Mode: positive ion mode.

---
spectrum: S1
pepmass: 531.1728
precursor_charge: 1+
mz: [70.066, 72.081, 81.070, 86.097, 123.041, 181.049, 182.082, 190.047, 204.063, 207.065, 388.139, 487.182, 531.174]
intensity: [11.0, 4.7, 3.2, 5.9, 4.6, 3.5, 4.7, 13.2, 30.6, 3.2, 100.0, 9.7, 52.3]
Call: By mass alone: 86.097 C5H12N+, 70.066 C4H8N+. No confident formula. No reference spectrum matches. Observed at 694 s.

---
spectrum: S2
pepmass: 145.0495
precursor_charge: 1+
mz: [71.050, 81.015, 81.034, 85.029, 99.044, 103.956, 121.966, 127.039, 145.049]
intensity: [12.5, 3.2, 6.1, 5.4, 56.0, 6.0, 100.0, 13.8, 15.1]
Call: The ion is C6H9O4+. Some main peaks are unassigned, so the spectrum may be mixed. Observed at 696 s.

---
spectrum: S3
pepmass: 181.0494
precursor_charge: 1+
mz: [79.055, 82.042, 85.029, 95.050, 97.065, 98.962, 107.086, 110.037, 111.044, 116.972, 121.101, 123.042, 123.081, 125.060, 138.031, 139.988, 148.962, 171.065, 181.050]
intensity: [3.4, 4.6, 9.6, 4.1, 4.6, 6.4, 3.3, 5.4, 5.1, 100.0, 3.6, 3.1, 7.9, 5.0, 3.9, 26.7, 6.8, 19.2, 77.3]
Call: The ion is C9H9O4+. Some main peaks are unassigned, so the spectrum may be mixed. Observed at 696 s.

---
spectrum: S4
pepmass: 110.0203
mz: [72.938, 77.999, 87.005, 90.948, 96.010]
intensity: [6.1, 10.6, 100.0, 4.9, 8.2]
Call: Likely magnesium adduct ion: MgC2H4N3O+. A better scan would help confirm this. Observed at 691 s.

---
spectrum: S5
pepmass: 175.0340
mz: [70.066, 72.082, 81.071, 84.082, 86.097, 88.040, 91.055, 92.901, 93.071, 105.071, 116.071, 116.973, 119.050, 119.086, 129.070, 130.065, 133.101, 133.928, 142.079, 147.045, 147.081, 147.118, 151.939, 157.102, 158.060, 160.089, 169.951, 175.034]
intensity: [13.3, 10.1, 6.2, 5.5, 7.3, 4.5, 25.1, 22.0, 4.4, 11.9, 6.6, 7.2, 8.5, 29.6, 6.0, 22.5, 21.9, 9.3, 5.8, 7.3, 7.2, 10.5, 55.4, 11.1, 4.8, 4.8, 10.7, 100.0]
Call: By mass alone: 88.040 C3H6NO2+. No confident formula. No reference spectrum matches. Observed at 701 s.

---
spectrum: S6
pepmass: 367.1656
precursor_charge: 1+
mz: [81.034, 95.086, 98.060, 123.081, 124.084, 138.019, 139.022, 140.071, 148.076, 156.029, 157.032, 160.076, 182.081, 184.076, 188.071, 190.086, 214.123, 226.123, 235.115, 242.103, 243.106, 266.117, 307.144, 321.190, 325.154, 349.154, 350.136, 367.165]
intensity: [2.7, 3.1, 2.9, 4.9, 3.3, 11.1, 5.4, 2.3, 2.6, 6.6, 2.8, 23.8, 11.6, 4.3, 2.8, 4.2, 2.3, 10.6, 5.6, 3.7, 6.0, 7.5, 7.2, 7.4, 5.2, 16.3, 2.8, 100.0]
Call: C21H23N2O4+; most likely C21H22N2O4 as [M+H]+. No structure assigned. A better scan would help confirm this. Observed at 699 s.
Ranked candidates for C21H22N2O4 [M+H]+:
- Speradine a, CC(=O)C1=C(O)C2C3C4C(=O)N(C)c5cccc(c54)CC3C(C)(C)N2C1=O: 0.19
- something else: 0.81
Peak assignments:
- m/z 367.165 C21H23N2O4+ (precursor)
- m/z 307.144 C19H19N2O2+ (loss of C2H4O2)
- m/z 266.117 C17H16NO2+ (loss of C4H7NO2)
- m/z 226.123 C15H16NO+ (loss of C6H7NO3)
- m/z 214.123 C14H16NO+ (loss of C7H7NO3)
- m/z 190.086 C11H12NO2+ (loss of C10H11NO2)
- m/z 188.071 C11H10NO2+ (loss of C10H13NO2)
- m/z 184.076 C12H10NO+ (loss of C9H13NO3)
- m/z 182.081 C9H12NO3+ (loss of C12H11NO)
- m/z 160.076 C10H10NO+
- m/z 156.029 C6H6NO4+
- m/z 148.076 C9H10NO+
- m/z 140.071 C7H10NO2+
- m/z 138.019 C6H4NO3+
- m/z 123.081 C8H11O+
- m/z 98.060 C5H8NO+
- m/z 95.086 C7H11+
- m/z 81.034 C5H5O+

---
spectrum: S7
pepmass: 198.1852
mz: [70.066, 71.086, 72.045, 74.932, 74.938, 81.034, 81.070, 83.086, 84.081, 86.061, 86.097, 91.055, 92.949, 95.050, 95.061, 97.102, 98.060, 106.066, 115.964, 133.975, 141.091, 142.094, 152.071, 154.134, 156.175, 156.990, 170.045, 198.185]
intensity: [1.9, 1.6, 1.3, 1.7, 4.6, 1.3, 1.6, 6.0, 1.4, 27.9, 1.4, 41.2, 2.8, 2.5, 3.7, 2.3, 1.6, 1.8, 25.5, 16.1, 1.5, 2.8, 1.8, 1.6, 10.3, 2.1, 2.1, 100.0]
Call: C12H24NO+; most likely C12H23NO as [M+H]+. No structure assigned. A better scan would help confirm this. Observed at 703 s.
Peak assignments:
- m/z 198.185 C12H24NO+ (precursor)
- m/z 156.175 C10H22N+ (loss of C2H2O)
- m/z 97.102 C7H13+ (loss of C5H11NO)
- m/z 95.050 C6H7O+ (loss of C6H17N)
- m/z 91.055 C7H7+ (loss of C5H17NO)
- m/z 86.061 C4H8NO+ (loss of C8H16)
- m/z 83.086 C6H11+ (loss of C6H13NO)
- m/z 70.066 C4H8N+ (loss of C8H16O)

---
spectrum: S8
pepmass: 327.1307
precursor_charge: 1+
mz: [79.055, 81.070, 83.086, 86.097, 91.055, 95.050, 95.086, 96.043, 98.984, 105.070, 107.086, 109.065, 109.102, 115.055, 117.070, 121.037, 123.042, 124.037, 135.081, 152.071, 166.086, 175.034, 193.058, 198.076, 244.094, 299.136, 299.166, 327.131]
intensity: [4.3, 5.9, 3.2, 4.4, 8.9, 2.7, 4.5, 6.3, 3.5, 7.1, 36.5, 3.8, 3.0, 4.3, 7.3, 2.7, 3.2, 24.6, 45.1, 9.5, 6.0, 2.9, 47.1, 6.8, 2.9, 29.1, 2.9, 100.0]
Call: Mass differences fit CO to 299.136. By mass alone: 152.071 C8H10NO2+, 135.081 C9H11O+, 117.070 C9H9+, 115.055 C9H7+, 109.102 C8H13+, 109.065 C7H9O+, 107.086 C8H11+, 105.070 C8H9+, 95.086 C7H11+, 95.050 C6H7O+, 91.055 C7H7+, 86.097 C5H12N+, 83.086 C6H11+, 81.070 C6H9+, 79.055 C6H7+. Possible markers: 91.055 (benzyl or tropylium). No confident formula. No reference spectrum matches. Observed at 698 s.

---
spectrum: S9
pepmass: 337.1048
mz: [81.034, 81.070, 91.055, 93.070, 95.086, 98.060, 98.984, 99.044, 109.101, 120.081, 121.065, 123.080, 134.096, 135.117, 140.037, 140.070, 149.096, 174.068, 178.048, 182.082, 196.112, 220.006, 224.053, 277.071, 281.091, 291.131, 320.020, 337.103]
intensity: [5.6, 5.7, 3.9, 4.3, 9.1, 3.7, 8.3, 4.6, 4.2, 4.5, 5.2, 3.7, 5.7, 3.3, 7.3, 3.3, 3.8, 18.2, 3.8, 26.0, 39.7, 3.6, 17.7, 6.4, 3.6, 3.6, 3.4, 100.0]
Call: By mass alone: 149.096 C10H13O+, 135.117 C10H15+, 134.096 C9H12N+, 123.080 C8H11O+, 121.065 C8H9O+, 120.081 C8H10N+, 109.101 C8H13+, 99.044 C5H7O2+, 98.060 C5H8NO+, 95.086 C7H11+, 93.070 C7H9+, 91.055 C7H7+, 81.070 C6H9+, 81.034 C5H5O+. No confident formula. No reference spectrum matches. Observed at 697 s.

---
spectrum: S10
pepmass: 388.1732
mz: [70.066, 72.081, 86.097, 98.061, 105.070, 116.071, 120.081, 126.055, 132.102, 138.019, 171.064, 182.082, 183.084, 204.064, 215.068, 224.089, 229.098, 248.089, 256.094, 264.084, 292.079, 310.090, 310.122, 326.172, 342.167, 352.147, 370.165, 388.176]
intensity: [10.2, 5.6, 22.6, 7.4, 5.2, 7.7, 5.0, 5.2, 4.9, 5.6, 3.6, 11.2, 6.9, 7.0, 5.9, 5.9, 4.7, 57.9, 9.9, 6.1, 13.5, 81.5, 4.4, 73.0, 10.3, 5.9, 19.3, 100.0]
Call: Best ion formula, uncertain: C19H27NNaO6+. Observed at 695 s.
Ranked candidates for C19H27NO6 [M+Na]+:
- Harzianic acid, CCCC=CC=CC(O)=C1C(=O)C(CC(O)(C(=O)O)C(C)C)N(C)C1=O: 0.13
- CCCC=CC=CC(O)=C1C(=O)NC(CC(O)(C(=O)O)C(C)CC)C1=O (in silico): 0.04
- something else: 0.83
Peak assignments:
- m/z 388.176 C19H27NNaO6+ (precursor)
- m/z 342.167 C18H25NNaO4+ (loss of CH2O2)
- m/z 326.172 C18H25NNaO3+ (loss of CH2O3)
- m/z 292.079 C12H15NNaO6+ (loss of C7H12)
- m/z 264.084 C11H15NNaO5+ (loss of C8H12O)
- m/z 248.089 C11H15NNaO4+ (loss of C8H12O2)
- m/z 224.089 C9H15NNaO4+ (loss of C10H12O2)
- m/z 215.068 C11H12NaO3+ (loss of C8H15NO3)
- m/z 204.064 C9H11NNaO3+ (loss of C10H16O3)
- m/z 182.082 C9H12NO3+
- m/z 171.064 C6H12NaO4+
- m/z 138.019 C6H4NO3+
- m/z 132.102 C6H14NO2+
- m/z 126.055 C6H8NO2+
- m/z 120.081 C8H10N+
- m/z 116.071 C5H10NO2+
- m/z 105.070 C8H9+
- m/z 98.061 C5H8NO+
- m/z 86.097 C5H12N+
- m/z 72.081 C4H10N+
- m/z 70.066 C4H8N+

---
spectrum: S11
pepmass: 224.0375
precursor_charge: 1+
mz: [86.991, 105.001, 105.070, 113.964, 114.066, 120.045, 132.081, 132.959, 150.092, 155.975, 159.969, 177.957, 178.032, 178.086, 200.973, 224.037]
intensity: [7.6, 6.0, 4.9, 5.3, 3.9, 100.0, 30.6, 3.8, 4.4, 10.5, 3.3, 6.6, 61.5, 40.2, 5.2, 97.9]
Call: Likely Dihydroaeruginoic acid, O=C(O)C1CSC(c2ccccc2O)=N1 (C10H9NO3S, [M+H]+). Class: Carboxylic acids and derivatives. Observed at 703 s.
Ranked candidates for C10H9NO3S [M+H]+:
- Dihydroaeruginoic acid, O=C(O)C1CSC(c2ccccc2O)=N1: 0.89
- something else: 0.11
Peak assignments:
- m/z 224.037 C10H10NO3S+ (precursor)
- m/z 178.032 C9H8NOS+ (loss of CH2O2)
- m/z 132.081 C9H10N+ (loss of CO3S)
- m/z 120.045 C7H6NO+ (loss of C3H4O2S)
- m/z 113.964 C3NO2S+ (loss of C7H10O)
- m/z 105.070 C8H9+ (loss of C2HNO3S)
- m/z 105.001 C3H5O2S+ (loss of C7H5NO)
- m/z 86.991 C3H3OS+ (loss of C7H7NO2)

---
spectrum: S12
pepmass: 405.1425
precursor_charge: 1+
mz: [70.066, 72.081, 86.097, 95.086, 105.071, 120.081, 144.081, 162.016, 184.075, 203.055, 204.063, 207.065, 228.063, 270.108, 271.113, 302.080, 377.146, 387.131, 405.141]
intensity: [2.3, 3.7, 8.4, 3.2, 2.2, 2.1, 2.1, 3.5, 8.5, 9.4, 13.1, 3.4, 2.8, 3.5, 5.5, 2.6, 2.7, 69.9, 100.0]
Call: C21H22N2NaO5+; most likely C21H22N2O5 as [M+Na]+. No structure assigned. Observed at 698 s.
Peak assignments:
- m/z 405.141 C21H22N2NaO5+ (precursor)
- m/z 387.131 C21H20N2NaO4+ (loss of H2O)
- m/z 271.113 C20H15O+ (loss of CH7N2NaO4)
- m/z 207.065 C11H11O4+ (loss of C10H11N2NaO)
- m/z 204.063 C9H11NNaO3+
- m/z 203.055 C9H10NNaO3+•
- m/z 184.075 C12H10NO+
- m/z 162.016 C6H5NNaO3+
- m/z 95.086 C7H11+
- m/z 86.097 C5H12N+
- m/z 72.081 C4H10N+

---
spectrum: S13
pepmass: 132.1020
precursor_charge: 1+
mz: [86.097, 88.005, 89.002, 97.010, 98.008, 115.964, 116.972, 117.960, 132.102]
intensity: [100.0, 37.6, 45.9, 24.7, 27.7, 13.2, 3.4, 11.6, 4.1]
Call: C6H14NO2+; most likely C6H13NO2 as [M+H]+. No structure assigned. Some main peaks are unassigned, so the spectrum may be mixed. Observed at 691 s.

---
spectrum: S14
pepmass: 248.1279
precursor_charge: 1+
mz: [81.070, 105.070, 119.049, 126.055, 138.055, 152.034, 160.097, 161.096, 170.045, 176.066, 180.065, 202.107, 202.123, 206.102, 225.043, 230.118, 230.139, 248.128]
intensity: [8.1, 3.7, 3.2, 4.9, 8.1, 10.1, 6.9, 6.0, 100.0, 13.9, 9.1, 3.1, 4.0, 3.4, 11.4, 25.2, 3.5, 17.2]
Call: The ion is C14H18NO3+. Some main peaks are unassigned, so the spectrum may be mixed. Observed at 693 s.

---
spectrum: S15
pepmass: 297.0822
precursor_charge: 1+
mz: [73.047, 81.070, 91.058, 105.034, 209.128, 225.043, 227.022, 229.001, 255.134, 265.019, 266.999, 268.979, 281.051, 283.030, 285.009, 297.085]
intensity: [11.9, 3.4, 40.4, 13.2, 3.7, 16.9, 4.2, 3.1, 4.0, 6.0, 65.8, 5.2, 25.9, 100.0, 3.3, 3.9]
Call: Likely iron adduct ion: FeC10H25O4S+. Observed at 692 s.

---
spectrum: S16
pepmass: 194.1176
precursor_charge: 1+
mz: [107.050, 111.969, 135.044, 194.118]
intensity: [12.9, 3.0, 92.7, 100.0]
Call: Tentatively (4-carboxyphenyl)methyl-trimethylazanium, C[N+](C)(C)Cc1ccc(C(=O)O)cc1 or a related isomer (C11H16NO2, [M]+). Observed at 689 s.
Ranked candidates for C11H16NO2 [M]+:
- (4-carboxyphenyl)methyl-trimethylazanium, C[N+](C)(C)Cc1ccc(C(=O)O)cc1: 0.49
- (3-carboxyphenyl)methyl-trimethylazanium, C[N+](C)(C)Cc1cccc(C(=O)O)c1: 0.06
- something else: 0.45
Peak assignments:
- m/z 194.118 C11H16NO2+ (precursor)
- m/z 135.044 C8H7O2+ (loss of C3H9N)
- m/z 107.050 C7H7O+ (loss of C4H9NO)

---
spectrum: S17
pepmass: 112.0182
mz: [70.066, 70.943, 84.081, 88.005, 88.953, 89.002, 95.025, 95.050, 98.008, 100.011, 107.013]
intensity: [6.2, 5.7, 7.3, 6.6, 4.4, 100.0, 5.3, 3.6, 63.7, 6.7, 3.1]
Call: No confident formula. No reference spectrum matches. Observed at 702 s.

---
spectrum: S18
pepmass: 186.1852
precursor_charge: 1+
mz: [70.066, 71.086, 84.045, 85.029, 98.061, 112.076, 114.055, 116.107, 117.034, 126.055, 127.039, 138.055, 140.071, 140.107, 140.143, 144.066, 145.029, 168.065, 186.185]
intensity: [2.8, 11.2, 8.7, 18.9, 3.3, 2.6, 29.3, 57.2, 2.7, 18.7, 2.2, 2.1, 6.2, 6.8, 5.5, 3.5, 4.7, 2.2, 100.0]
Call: C11H24NO+; most likely C11H23NO as [M+H]+. No structure assigned. Observed at 697 s.

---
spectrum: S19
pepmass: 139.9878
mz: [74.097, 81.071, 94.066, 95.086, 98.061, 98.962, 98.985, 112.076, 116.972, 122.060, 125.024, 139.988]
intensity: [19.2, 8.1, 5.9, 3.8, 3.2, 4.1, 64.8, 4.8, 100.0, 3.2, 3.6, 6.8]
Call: Likely inorganic or metal-containing ion. Observed at 693 s.

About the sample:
Sample origin: Streptomyces cattleya
Instrument: Q Exactive
This injection: medium: R5A; genotype: wild type; extract: PBS
Project: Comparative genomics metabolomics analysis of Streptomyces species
